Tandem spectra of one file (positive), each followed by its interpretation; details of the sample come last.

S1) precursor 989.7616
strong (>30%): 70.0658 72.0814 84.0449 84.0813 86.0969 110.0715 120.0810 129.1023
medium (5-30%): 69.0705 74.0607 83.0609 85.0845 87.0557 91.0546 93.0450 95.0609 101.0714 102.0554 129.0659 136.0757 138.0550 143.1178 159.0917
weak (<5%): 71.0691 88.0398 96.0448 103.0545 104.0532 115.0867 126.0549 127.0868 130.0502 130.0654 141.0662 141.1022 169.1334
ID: By mass alone: 159.0917 C10H11N2+, 129.0659 C5H9N2O2+, 120.0810 C8H10N+, 110.0715 C5H8N3+, 102.0554 C4H8NO2+, 101.0714 C4H9N2O+, 95.0609 C5H7N2+, 93.0450 C5H5N2+, 91.0546 C7H7+, 87.0557 C3H7N2O+, 86.0969 C5H12N+, 84.0813 C5H10N+, 84.0449 C4H6NO+, 83.0609 C4H7N2+, 74.0607 C3H8NO+, 72.0814 C4H10N+, 70.0658 C4H8N+, 69.0705 C5H9+. No confident formula. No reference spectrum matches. Retention 6.1 min.

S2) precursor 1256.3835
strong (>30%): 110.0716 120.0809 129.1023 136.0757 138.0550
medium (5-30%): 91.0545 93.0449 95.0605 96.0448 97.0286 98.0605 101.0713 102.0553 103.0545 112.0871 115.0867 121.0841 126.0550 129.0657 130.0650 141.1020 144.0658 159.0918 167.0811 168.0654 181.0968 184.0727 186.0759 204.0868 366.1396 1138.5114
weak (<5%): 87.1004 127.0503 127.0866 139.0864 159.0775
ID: By mass alone: 159.0918 C10H11N2+, 144.0658 C6H10NO3+, 130.0650 C9H8N+, 129.0657 C5H9N2O2+, 120.0809 C8H10N+, 115.0867 C5H11N2O+, 112.0871 C5H10N3+, 110.0716 C5H8N3+, 103.0545 C8H7+, 102.0553 C4H8NO2+, 101.0713 C4H9N2O+, 98.0605 C5H8NO+, 97.0286 C5H5O2+, 96.0448 C5H6NO+, 95.0605 C5H7N2+, 93.0449 C5H5N2+, 91.0545 C7H7+. No confident formula. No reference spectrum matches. Retention 5.9 min.

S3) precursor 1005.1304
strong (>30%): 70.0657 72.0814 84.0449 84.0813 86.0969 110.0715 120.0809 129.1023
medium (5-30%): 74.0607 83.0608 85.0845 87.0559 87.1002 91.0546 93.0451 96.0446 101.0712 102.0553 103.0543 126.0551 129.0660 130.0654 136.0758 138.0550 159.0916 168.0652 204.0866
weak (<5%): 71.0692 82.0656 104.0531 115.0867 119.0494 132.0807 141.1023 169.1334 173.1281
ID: By mass alone: 159.0916 C10H11N2+, 130.0654 C9H8N+, 129.0660 C5H9N2O2+, 120.0809 C8H10N+, 110.0715 C5H8N3+, 103.0543 C8H7+, 102.0553 C4H8NO2+, 101.0712 C4H9N2O+, 96.0446 C5H6NO+, 93.0451 C5H5N2+, 91.0546 C7H7+, 87.0559 C3H7N2O+, 86.0969 C5H12N+, 84.0813 C5H10N+, 84.0449 C4H6NO+, 83.0608 C4H7N2+, 74.0607 C3H8NO+, 72.0814 C4H10N+, 70.0657 C4H8N+. No confident formula. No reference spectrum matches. Retention 6.1 min.

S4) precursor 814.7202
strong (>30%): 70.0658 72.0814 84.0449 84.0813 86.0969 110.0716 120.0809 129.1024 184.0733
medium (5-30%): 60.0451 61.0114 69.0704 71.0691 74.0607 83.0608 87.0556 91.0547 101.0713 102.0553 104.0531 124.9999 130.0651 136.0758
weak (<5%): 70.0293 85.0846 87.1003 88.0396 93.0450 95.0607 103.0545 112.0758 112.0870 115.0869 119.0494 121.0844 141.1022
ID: By mass alone: 130.0651 C9H8N+, 120.0809 C8H10N+, 110.0716 C5H8N3+, 102.0553 C4H8NO2+, 101.0713 C4H9N2O+, 91.0547 C7H7+, 87.0556 C3H7N2O+, 86.0969 C5H12N+, 84.0813 C5H10N+, 84.0449 C4H6NO+, 83.0608 C4H7N2+, 74.0607 C3H8NO+, 72.0814 C4H10N+, 70.0658 C4H8N+, 69.0704 C5H9+, 60.0451 C2H6NO+. No confident formula. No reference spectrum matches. Retention 6.0 min.

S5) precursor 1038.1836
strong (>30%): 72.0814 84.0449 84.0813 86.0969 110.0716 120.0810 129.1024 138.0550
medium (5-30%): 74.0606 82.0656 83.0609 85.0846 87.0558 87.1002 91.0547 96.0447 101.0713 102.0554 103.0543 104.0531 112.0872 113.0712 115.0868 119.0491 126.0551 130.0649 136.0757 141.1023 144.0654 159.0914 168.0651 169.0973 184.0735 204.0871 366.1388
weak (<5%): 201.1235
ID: By mass alone: 144.0654 C6H10NO3+, 130.0649 C9H8N+, 120.0810 C8H10N+, 115.0868 C5H11N2O+, 113.0712 C5H9N2O+, 112.0872 C5H10N3+, 110.0716 C5H8N3+, 103.0543 C8H7+, 102.0554 C4H8NO2+, 101.0713 C4H9N2O+, 96.0447 C5H6NO+, 91.0547 C7H7+, 87.0558 C3H7N2O+, 86.0969 C5H12N+, 84.0813 C5H10N+, 84.0449 C4H6NO+, 83.0609 C4H7N2+, 82.0656 C5H8N+, 74.0606 C3H8NO+, 72.0814 C4H10N+. No confident formula. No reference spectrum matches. Retention 5.9 min.

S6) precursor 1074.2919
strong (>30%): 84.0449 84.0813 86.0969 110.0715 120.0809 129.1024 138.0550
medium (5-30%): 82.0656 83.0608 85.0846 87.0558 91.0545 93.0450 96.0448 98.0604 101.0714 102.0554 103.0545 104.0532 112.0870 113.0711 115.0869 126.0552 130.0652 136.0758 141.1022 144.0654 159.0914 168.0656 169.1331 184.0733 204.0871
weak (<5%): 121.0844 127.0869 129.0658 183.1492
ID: By mass alone: 144.0654 C6H10NO3+, 130.0652 C9H8N+, 120.0809 C8H10N+, 115.0869 C5H11N2O+, 113.0711 C5H9N2O+, 112.0870 C5H10N3+, 110.0715 C5H8N3+, 103.0545 C8H7+, 102.0554 C4H8NO2+, 101.0714 C4H9N2O+, 98.0604 C5H8NO+, 96.0448 C5H6NO+, 93.0450 C5H5N2+, 91.0545 C7H7+, 87.0558 C3H7N2O+, 86.0969 C5H12N+, 84.0813 C5H10N+, 84.0449 C4H6NO+, 83.0608 C4H7N2+, 82.0656 C5H8N+. No confident formula. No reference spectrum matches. Retention 5.9 min.

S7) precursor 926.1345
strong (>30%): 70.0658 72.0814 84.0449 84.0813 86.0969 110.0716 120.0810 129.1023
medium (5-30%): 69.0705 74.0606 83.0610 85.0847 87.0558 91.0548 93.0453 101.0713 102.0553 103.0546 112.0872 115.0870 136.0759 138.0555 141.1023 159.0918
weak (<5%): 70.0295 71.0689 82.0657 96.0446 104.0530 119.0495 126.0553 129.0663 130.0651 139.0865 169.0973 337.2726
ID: By mass alone: 159.0918 C10H11N2+, 138.0555 C7H8NO2+, 120.0810 C8H10N+, 115.0870 C5H11N2O+, 112.0872 C5H10N3+, 110.0716 C5H8N3+, 103.0546 C8H7+, 102.0553 C4H8NO2+, 101.0713 C4H9N2O+, 93.0453 C5H5N2+, 91.0548 C7H7+, 87.0558 C3H7N2O+, 86.0969 C5H12N+, 84.0813 C5H10N+, 84.0449 C4H6NO+, 83.0610 C4H7N2+, 74.0606 C3H8NO+, 72.0814 C4H10N+, 70.0658 C4H8N+, 69.0705 C5H9+. No confident formula. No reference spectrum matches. Retention 6.0 min.

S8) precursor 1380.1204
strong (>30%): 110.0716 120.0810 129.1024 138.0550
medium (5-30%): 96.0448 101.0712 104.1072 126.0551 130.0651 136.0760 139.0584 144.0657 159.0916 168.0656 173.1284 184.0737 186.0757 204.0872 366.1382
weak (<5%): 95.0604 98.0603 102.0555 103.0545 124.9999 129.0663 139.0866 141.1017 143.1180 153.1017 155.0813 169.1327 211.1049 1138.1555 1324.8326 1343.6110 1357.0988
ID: By mass alone: 159.0916 C10H11N2+, 144.0657 C6H10NO3+, 136.0760 C8H10NO+, 130.0651 C9H8N+, 120.0810 C8H10N+, 110.0716 C5H8N3+, 104.1072 C5H14NO+, 101.0712 C4H9N2O+, 96.0448 C5H6NO+. No confident formula. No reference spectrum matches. Retention 5.8 min.

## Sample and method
Source: Mus musculus
Instrument: Q Exactive
Study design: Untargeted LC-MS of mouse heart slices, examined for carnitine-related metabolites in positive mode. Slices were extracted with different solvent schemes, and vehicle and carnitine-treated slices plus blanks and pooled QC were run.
Preparation in this study: Heart slices extracted with methanol-water (1:1) or dichloromethane-methanol (3:1); C8 reverse-phase column, Q Exactive, positive electrospray, untargeted.
Extract: methanol-water (1:1)
Material: heart slices
Latitude and longitude as deposited: 35.19 N, 97.44 W
Method: C8 column, positive mode, Q Exactive
Study: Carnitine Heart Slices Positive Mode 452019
